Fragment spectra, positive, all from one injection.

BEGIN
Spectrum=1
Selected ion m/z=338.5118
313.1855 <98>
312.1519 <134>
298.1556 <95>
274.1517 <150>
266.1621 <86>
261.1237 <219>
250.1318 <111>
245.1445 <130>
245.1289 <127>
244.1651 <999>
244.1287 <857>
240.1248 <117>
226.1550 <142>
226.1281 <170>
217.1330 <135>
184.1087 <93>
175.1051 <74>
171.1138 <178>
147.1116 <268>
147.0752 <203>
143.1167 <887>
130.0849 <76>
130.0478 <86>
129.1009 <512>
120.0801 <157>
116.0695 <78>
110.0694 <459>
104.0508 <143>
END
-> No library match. No formula scored well. Low-mass fragments fit 120.0801 C8H10N+, 116.0695 C5H10NO2+. Commonly read as 120.0801 (phenylalanine immonium), though other structures fit. RT = 3.5 min

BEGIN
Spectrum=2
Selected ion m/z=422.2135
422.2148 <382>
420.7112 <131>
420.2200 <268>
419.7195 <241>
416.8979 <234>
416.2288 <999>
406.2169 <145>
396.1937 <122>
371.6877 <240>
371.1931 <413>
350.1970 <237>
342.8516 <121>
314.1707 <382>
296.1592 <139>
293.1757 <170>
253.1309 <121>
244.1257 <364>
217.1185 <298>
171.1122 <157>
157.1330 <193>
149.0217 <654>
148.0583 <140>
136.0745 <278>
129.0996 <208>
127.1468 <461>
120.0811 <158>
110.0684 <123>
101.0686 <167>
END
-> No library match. No formula scored well. Low-mass fragments fit 127.1468 C9H19+, 101.0686 C4H9N2O+. RT = 3.7 min

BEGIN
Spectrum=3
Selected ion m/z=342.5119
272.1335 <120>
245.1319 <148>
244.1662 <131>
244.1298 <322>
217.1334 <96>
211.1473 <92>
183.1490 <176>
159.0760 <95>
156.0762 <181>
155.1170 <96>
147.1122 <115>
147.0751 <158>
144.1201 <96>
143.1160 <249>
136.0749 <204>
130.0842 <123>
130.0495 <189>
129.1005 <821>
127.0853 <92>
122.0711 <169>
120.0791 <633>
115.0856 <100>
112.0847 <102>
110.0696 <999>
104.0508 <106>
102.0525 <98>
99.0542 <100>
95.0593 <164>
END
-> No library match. No formula scored well. Low-mass fragments fit 115.0856 C5H11N2O+, 102.0525 C4H8NO2+. RT = 3.8 min

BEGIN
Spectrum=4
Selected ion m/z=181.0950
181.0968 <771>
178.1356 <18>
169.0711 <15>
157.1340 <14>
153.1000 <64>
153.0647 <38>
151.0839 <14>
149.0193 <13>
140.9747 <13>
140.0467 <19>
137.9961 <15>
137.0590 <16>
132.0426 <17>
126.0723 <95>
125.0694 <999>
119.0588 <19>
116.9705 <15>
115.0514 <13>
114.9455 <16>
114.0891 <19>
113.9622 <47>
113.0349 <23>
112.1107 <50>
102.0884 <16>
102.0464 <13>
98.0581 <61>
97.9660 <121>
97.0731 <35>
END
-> Ion formula probably C9H13N2O2+. A better scan would help confirm this. RT = 3.3 min.
Peak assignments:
  98.0581: C5H8NO+
  125.0694: C6H9N2O+
  153.1000: C8H13N2O+
  181.0968: precursor

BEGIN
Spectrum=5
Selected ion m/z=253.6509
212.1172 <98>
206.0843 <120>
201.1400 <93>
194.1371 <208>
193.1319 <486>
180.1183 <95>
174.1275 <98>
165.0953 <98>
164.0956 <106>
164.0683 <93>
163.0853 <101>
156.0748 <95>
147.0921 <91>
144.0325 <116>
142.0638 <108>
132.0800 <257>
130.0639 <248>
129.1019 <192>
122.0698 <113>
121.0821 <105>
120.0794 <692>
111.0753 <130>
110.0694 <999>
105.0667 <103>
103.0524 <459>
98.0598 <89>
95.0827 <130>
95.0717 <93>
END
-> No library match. No formula scored well. RT = 3.7 min

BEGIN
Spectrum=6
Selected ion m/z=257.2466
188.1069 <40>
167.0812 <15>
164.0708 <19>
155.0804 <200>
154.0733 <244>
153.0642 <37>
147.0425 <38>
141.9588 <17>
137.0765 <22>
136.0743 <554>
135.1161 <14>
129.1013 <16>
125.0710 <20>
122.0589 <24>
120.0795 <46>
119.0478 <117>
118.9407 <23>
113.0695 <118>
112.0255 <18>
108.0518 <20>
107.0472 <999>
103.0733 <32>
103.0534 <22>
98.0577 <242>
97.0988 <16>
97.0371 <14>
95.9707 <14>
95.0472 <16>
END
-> Ion formula probably C16H33O2+. A better scan would help confirm this. Some main peaks are unassigned, so the spectrum may be mixed. RT = 1.6 min

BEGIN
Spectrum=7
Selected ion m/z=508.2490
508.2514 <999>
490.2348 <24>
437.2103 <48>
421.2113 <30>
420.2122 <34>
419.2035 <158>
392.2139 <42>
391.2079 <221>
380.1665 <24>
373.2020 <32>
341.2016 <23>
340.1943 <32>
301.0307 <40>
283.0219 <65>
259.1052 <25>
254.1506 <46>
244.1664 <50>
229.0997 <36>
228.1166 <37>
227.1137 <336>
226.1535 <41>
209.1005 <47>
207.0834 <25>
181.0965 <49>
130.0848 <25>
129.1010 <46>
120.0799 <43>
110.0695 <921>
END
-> C22H34N7O7+; most likely C22H33N7O7 as [M+H]+. No structure assigned. Likely class: Polypeptides. A better scan would help confirm this. RT = 3.5 min.
Chance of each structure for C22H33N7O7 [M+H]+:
  CCC(C)C(NC(=O)CNC(=O)C1CCC(=O)N1)C(=O)NC(Cc1cnc[nH]1)C(=O)NC(C)C(=O)O (in silico): 0.17
  not listed: 0.83
Peak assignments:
  110.0695: C5H8N3+
  120.0799: C8H10N+
  129.1010: C6H13N2O+
  181.0965: C9H13N2O2+
  226.1535: C11H20N3O2+
  244.1664: C16H22NO+
  254.1506: C17H20NO+
  437.2103: C19H29N6O6+
  508.2514: precursor

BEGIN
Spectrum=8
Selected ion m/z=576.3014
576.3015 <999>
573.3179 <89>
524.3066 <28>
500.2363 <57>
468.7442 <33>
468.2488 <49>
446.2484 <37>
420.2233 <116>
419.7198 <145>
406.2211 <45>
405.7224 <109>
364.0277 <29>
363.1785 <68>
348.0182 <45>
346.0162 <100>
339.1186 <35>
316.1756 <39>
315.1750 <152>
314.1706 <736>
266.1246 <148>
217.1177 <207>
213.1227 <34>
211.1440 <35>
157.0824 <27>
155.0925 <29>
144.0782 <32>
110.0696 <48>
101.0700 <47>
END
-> C28H42N5O8+; most likely C28H41N5O8 as [M+H]+. No structure assigned. RT = 3.4 min.
Chance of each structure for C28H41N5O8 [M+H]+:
  CC(C)C(N)C(=O)NC(Cc1ccc(O)cc1)C(=O)N1CCCC1C(=O)N1CCCC1C(=O)NC(C(=O)O)C(C)O (in silico): 0.06
  CC(C)C(NC(=O)C(N)Cc1ccc(O)cc1)C(=O)N1CCCC1C(=O)N1CCCC1C(=O)NC(C(=O)O)C(C)O (in silico): 0.05
  not listed: 0.89
Peak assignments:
  101.0700: C4H9N2O+
  110.0696: C5H8N3+
  144.0782: C10H10N+
  213.1227: C10H17N2O3+
  217.1177: C9H17N2O4+
  363.1785: C20H27O6+
  468.2488: C26H34N3O5+
  500.2363: C26H34N3O7+
  576.3015: precursor

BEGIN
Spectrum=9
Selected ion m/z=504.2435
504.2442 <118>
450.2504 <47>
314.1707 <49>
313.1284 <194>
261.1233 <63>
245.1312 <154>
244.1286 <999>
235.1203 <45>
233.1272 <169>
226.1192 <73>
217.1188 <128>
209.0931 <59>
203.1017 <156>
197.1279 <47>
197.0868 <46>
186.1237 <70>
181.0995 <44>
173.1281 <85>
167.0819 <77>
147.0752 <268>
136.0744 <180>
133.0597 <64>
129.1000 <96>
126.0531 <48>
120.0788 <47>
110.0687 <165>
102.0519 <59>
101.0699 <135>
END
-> C24H34N5O7+; most likely C24H33N5O7 as [M+H]+. No structure assigned. A better scan would help confirm this. RT = 3.8 min.
Chance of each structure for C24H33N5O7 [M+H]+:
  NC(=O)CCC(NC(=O)C1CCCN1C(=O)C(Cc1ccc(O)cc1)NC(=O)C1CCCN1)C(=O)O (in silico): 0.17
  not listed: 0.83
Peak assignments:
  101.0699: C4H9N2O+
  110.0687: C5H8N3+
  120.0788: C8H10N+
  126.0531: C6H8NO2+
  129.1000: C6H13N2O+
  133.0597: C4H9N2O3+
  136.0744: C8H10NO+
  147.0752: C5H11N2O3+
  173.1281: C8H17N2O2+
  181.0995: C14H13+
  197.0868: C4H13N4O5+
  197.1279: C10H17N2O2+
  203.1017: C8H15N2O4+
  209.0931: C15H13O+
  226.1192: C15H16NO+
  233.1272: C13H17N2O2+
  235.1203: C16H15N2+
  504.2442: precursor

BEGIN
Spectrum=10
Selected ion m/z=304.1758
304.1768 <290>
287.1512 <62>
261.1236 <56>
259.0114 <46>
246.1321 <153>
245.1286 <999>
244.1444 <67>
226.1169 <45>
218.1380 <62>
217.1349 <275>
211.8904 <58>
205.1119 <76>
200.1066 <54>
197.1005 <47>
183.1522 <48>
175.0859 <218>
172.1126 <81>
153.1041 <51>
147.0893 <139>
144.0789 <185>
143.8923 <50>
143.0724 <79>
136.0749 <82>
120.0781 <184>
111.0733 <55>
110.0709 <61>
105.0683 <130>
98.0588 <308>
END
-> [M+H]+ of C15H21N5O2; probably N=C(N)NCCCC1NC(=O)C(Cc2ccccc2)NC1=O or a near isomer. RT = 1.7 min.
Chance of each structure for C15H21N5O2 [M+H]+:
  N=C(N)NCCCC1NC(=O)C(Cc2ccccc2)NC1=O: 0.71
  not listed: 0.29
Peak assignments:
  98.0588: C5H8NO+
  105.0683: C8H9+
  110.0709: C5H8N3+
  120.0781: C8H10N+
  136.0749: C8H10NO+
  144.0789: C10H10N+
  147.0893: C9H11N2+
  175.0859: C10H11N2O+
  197.1005: C8H13N4O2+
  200.1066: C13H14NO+
  244.1444: C14H18N3O+
  245.1286: C14H17N2O2+
  304.1768: precursor

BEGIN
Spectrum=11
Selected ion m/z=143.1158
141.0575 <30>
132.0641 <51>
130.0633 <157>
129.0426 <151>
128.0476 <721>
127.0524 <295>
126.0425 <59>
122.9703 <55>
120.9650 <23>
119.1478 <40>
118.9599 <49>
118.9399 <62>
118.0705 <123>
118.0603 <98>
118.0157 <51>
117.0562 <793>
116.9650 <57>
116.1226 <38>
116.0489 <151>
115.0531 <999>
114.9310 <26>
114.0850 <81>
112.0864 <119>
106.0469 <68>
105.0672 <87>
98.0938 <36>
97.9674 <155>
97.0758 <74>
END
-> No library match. No formula scored well. Low-mass fragments fit 97.0758 C5H9N2+. RT = 3.9 min

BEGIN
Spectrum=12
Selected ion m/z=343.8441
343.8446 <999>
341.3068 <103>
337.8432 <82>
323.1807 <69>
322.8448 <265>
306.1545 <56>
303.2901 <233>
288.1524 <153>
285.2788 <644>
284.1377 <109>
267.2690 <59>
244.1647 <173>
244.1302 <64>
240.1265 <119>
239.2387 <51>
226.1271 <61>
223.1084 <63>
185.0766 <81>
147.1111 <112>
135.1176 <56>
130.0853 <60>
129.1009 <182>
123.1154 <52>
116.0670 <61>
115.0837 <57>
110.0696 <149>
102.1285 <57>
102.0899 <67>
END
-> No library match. No formula scored well. Low-mass fragments fit 115.0837 C5H11N2O+, 102.1285 C6H16N+. RT = 1.6 min

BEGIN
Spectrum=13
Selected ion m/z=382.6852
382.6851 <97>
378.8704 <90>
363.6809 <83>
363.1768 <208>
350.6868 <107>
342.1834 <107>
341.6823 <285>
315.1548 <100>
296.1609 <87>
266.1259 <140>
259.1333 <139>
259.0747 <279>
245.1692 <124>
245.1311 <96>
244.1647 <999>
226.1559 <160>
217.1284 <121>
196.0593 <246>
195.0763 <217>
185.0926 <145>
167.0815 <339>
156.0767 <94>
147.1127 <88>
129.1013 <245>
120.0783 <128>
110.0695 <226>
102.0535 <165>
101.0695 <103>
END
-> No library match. No formula scored well. Low-mass fragments fit 102.0535 C4H8NO2+, 101.0695 C4H9N2O+. RT = 3.6 min

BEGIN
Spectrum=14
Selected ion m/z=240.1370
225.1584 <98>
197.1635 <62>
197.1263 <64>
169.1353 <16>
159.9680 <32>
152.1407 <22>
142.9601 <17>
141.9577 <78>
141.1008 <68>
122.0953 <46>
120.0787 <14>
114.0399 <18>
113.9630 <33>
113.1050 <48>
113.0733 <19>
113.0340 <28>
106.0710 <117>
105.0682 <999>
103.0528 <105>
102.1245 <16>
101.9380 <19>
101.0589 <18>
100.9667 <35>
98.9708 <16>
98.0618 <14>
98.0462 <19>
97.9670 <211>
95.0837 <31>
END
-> Ion formula probably C16H18NO+. RT = 1.6 min.
Peak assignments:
  103.0528: C8H7+
  105.0682: C8H9+
  122.0953: C8H12N+

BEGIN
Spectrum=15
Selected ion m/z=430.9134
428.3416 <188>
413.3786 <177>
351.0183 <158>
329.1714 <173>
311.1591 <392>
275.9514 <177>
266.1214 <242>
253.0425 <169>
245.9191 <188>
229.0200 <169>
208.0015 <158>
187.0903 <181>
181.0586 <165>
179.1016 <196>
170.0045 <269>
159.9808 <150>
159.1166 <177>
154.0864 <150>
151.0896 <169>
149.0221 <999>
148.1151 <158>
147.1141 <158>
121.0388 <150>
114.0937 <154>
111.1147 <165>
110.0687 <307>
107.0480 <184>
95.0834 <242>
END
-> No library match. No formula scored well. Low-mass fragments fit 154.0864 C8H12NO2+, 111.1147 C8H15+. RT = 1.6 min

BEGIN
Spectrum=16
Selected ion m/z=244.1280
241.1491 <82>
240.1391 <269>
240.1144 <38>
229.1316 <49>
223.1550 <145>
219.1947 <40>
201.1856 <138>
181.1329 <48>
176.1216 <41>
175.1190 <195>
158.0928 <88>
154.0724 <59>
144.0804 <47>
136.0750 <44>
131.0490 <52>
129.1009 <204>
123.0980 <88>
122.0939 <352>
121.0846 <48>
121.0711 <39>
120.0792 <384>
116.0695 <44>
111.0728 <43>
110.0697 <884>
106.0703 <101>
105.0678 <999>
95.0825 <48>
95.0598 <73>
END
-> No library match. Formula candidates: C10H18N3O4+ (68% of fragment height). RT = 3.9 min

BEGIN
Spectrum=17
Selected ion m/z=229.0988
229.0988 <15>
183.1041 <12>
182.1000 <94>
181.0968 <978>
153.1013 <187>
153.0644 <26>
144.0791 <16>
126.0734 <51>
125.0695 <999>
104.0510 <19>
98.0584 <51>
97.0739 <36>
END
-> [M+H]+ of C10H16N2O2S; a weak lead is cyclo(methionylpropyl), CSCCC1NC(=O)C2CCCN2C1=O or something close to it. RT = 3.2 min.
Chance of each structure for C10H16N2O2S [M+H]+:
  cyclo(methionylpropyl), CSCCC1NC(=O)C2CCCN2C1=O: 0.59
  not listed: 0.41
Peak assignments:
  98.0584: C5H8NO+
  125.0695: C6H9N2O+
  153.1013: C8H13N2O+
  181.0968: C9H13N2O2+
  229.0988: precursor

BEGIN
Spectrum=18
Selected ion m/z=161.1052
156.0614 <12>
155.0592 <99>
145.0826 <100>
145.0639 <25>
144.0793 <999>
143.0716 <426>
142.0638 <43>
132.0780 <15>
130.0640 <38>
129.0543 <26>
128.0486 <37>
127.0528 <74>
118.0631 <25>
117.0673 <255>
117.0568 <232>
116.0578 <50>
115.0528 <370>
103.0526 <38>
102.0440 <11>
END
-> Tentatively Tryptamine, NCCc1c[nH]c2ccccc12 (C10H12N2, [M+H]+). A better scan would help confirm this. RT = 1.7 min.
Chance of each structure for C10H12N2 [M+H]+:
  Tryptamine, NCCc1c[nH]c2ccccc12: 0.56
  not listed: 0.44
Peak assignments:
  115.0528: C9H7+
  117.0673: C9H9+
  144.0793: C10H10N+

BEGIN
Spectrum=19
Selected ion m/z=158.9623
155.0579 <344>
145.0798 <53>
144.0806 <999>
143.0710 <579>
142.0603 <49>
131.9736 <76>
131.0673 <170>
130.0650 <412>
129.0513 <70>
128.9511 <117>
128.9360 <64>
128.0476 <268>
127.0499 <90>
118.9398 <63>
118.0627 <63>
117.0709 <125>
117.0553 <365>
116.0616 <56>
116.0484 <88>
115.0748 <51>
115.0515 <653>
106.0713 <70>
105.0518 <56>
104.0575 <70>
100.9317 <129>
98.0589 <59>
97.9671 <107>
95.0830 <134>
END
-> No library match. No formula scored well. Mass differences fit CH2O to 128.9511. RT = 1.6 min

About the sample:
Sample origin: Xenorhabdus
Instrument: impact
Study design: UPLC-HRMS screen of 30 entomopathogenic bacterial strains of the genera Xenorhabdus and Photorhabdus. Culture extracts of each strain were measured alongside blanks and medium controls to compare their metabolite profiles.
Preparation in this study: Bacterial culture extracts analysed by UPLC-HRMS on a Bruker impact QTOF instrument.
Project: Xenorhabdus Photorhabdus GoetheUni
